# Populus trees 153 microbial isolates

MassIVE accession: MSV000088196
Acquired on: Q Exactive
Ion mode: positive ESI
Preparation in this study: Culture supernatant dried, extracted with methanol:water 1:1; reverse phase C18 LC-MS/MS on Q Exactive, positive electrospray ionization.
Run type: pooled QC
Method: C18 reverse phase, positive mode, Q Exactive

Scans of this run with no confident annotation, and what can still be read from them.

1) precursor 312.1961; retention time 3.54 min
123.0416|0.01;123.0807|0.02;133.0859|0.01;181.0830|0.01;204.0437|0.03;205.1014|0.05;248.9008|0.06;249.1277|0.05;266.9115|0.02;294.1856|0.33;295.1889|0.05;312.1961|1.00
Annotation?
C20H26NO2+; most likely C20H25NO2 as [M+H]+. No structure assigned. Confidence 0.89.
Assigned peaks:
123.0807: C8H11O+
249.1277: C18H17O+ (C2H9NO lost)
294.1856: C20H24NO+ (H2O lost)
312.1961: C20H26NO2+ precursor

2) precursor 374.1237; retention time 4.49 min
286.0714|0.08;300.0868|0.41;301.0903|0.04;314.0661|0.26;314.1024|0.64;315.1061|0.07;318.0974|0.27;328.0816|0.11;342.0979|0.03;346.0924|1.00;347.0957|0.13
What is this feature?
Best ion formula, uncertain: C19H20NO7+. Confidence 0.82.
Assigned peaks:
286.0714: C15H12NO5+ (C4H8O2 lost)
300.0868: C16H14NO5+ (C3H6O2 lost)
314.0661: C16H12NO6+ (C3H8O lost)
314.1024: C17H16NO5+ (C2H4O2 lost)
318.0974: C16H16NO6+ (C3H4O lost)
328.0816: C17H14NO6+ (C2H6O lost)
346.0924: C17H16NO7+ (C2H4 lost)

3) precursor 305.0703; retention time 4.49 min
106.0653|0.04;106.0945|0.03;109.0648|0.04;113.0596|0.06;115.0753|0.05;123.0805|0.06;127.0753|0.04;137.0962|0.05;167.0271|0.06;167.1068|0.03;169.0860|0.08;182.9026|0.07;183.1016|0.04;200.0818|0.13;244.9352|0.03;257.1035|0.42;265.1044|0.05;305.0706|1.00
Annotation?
Low-mass fragments fit 137.0962 C9H13O+, 127.0753 C7H11O2+, 123.0805 C8H11O+, 115.0753 C6H11O2+, 113.0596 C6H9O2+, 109.0648 C7H9O+, 106.0653 C7H8N+. Formula candidates: C13H13N4O3S+ (score 0.46, explains 67%). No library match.

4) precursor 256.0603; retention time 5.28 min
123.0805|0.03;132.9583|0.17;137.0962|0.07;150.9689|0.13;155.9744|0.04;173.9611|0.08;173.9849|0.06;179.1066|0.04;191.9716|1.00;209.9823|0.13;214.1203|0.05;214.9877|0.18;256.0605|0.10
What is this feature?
Likely inorganic or metal-containing ion. Confidence 0.80.

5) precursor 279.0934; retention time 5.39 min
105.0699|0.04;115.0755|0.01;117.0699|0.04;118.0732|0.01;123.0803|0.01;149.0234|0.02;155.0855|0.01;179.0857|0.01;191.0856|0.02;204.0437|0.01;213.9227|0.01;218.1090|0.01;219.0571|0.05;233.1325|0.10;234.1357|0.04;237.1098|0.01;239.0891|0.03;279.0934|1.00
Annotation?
Best ion formula, uncertain: C18H16OP+.

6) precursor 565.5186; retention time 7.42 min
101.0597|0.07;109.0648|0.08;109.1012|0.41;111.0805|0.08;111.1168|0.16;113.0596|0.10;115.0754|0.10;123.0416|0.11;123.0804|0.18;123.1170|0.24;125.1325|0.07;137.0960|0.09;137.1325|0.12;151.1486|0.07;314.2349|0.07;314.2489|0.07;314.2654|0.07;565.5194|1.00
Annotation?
Best ion formula, uncertain: C36H69O4+. This scan alone may not settle the call. Confidence 0.72.
Assigned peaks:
101.0597: C5H9O2+
109.0648: C7H9O+
109.1012: C8H13+
111.0805: C7H11O+
111.1168: C8H15+
113.0596: C6H9O2+
115.0754: C6H11O2+
123.0804: C8H11O+
123.1170: C9H15+
125.1325: C9H17+
137.0960: C9H13O+
137.1325: C10H17+
151.1486: C11H19+
565.5194: C36H69O4+ precursor

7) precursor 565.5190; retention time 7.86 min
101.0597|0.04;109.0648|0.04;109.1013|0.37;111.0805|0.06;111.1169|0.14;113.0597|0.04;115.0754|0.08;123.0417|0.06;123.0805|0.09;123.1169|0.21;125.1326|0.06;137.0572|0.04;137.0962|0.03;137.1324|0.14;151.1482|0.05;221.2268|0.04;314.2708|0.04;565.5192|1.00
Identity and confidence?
Best ion formula, uncertain: C36H69O4+. This scan alone may not settle the call. Confidence 0.70.
Assigned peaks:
101.0597: C5H9O2+
109.0648: C7H9O+
109.1013: C8H13+
111.0805: C7H11O+
111.1169: C8H15+
113.0597: C6H9O2+
115.0754: C6H11O2+
123.0805: C8H11O+
123.1169: C9H15+
125.1326: C9H17+
137.0962: C9H13O+
137.1324: C10H17+
151.1482: C11H19+
221.2268: C16H29+
565.5192: C36H69O4+ precursor

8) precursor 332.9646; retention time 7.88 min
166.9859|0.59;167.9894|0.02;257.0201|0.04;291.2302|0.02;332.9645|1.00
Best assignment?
Possibly a dimer of the ion at 166.9859. Formula candidates: C10H6FN2O6S2+ (score 0.67, explains 55%). Top candidate: [M+H]+ of C10H5FN2O6S2. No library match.
